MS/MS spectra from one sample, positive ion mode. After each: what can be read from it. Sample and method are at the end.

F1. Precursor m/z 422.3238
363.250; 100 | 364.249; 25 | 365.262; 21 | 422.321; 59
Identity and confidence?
Tentatively the lipid CAR 16:0 (C23H45NO4, [M+Na]+). tR 509 s.
Fragment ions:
- m/z 363.250 C20H36NaO4+
- m/z 364.249 C19H35NNaO4+
- m/z 422.321 C23H45NNaO4+ precursor

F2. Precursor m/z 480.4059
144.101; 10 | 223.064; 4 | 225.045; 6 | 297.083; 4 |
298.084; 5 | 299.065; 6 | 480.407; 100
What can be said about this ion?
Tentative composition C29H54NO4+. tR 579 s.

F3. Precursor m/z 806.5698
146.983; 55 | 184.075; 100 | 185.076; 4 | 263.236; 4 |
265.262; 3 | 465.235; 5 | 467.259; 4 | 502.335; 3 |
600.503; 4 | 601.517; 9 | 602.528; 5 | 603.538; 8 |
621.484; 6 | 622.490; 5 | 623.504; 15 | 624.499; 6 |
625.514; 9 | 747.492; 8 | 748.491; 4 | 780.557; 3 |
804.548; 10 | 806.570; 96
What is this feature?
C46H81NO8P+; most likely C46H80NO8P as [M+H]+. No structure assigned. Likely class: Glycerophospholipids. tR 630 s.
Fragment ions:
- m/z 146.983 C4H4O4P+
- m/z 601.517 C39H69O4+
- m/z 603.538 C39H71O4+
- m/z 747.492 C43H72O8P+
- m/z 806.570 C46H81NO8P+ precursor

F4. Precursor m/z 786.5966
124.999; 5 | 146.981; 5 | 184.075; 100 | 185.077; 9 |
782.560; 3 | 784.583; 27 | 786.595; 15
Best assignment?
Tentative composition C44H85NO8P+. A better scan would help confirm this. tR 634 s.

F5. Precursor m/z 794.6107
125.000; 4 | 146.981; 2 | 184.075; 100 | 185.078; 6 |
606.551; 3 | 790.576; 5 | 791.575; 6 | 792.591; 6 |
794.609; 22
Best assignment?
Tentative composition C46H85NO7P+. Likely class: Glycerophospholipids. tR 699 s.

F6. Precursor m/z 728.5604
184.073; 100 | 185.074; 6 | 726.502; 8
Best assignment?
Tentative composition C41H79NO7P+. tR 701 s.

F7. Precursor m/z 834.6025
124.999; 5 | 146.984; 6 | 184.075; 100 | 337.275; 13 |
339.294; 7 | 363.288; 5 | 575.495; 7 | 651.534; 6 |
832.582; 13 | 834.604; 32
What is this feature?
C48H85NO8P+; most likely C48H84NO8P as [M+H]+. No structure assigned. tR 723 s.
Fragment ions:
- m/z 146.984 C4H4O4P+
- m/z 337.275 C21H37O3+
- m/z 363.288 C23H39O3+
- m/z 834.604 C48H85NO8P+ precursor

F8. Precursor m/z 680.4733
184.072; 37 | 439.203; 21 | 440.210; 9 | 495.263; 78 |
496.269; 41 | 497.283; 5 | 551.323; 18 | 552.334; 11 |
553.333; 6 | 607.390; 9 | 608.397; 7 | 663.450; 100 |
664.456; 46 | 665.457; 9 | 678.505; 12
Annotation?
Tentative composition C42H67NO4P+. Likely class: Organic phosphoric acids and derivatives. tR 749 s.
Fragment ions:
- m/z 439.203 C26H32O4P+
- m/z 495.263 C30H40O4P+
- m/z 497.283 C30H42O4P+
- m/z 607.390 C38H56O4P+
- m/z 663.450 C42H64O4P+

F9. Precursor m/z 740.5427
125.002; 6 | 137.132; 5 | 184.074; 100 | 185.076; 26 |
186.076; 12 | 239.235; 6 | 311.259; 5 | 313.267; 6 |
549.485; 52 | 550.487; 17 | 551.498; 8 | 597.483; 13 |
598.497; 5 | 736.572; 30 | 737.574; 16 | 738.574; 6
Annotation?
Tentative composition C38H79NO10P+. This ion alone may not settle the call. tR 759 s.
Fragment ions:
- m/z 137.132 C10H17+
- m/z 186.076 C8H12NO4+
- m/z 239.235 C16H31O+
- m/z 311.259 C19H35O3+
- m/z 549.485 C35H65O4+
- m/z 597.483 C32H70O7P+
- m/z 598.497 C35H69NO4P+

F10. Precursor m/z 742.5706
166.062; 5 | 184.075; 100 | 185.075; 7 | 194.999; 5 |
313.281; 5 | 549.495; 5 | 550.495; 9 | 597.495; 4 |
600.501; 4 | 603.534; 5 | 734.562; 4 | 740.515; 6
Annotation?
Tentative composition C42H81NO7P+. A better scan would help confirm this. tR 770 s.
Fragment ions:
- m/z 166.062 C5H13NO3P+
- m/z 550.495 C31H69NO4P+
- m/z 603.534 C39H71O4+

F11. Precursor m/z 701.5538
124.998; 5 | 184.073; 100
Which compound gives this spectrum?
C39H78N2O6P+; most likely C39H77N2O6P as [M+H]+. No structure assigned. Likely class: Sphingolipids. tR 804 s.

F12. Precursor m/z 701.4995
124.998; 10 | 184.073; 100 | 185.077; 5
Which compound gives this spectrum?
Tentatively the lipid PC 30:3 (C38H70NO8P, [M+H]+). The selected precursor is its M+1 isotope peak. tR 830 s.

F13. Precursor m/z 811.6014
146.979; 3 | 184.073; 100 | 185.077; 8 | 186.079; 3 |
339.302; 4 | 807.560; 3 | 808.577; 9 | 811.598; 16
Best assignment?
Tentatively the lipid PC 38:4 (C46H84NO8P, [M+H]+). The selected precursor is its M+1 isotope peak. tR 944 s.

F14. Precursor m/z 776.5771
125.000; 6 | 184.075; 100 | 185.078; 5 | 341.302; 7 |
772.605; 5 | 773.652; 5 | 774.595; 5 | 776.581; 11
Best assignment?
Tentatively the lipid PC 34:1;O (C42H82NO9P, [M+H]+). tR 979 s.

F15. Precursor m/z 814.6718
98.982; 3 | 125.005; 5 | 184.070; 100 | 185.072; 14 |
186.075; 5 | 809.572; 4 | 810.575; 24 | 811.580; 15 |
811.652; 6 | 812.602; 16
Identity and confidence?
Ion formula C47H93NO7P+; adduct and structure open. tR 992 s.

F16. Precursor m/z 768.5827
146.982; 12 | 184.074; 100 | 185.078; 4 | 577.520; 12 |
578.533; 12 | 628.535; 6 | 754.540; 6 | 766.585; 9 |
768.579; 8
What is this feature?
Tentative composition C44H81NO7P+. The selected precursor is its M+2 isotope peak. tR 1000 s.

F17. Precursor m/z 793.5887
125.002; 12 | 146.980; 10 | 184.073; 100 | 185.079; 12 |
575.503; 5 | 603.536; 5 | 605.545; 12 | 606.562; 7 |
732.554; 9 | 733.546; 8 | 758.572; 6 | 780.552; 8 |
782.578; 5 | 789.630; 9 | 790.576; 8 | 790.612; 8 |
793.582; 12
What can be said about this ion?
Tentatively the lipid PC O-38:6 (C46H82NO7P, [M+H]+). The selected precursor is its M+1 isotope peak. tR 1025 s.

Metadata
Sample origin: Homo sapiens
Instrument: maXis
Preparation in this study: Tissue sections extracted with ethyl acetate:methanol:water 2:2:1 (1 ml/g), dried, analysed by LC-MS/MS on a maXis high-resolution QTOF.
This injection: material: lung tissue; clinical group: cystic fibrosis; extract: ethyl acetate:methanol:water 2:2:1
Study: Cystic Fibrosis Human lung tissue
Accession: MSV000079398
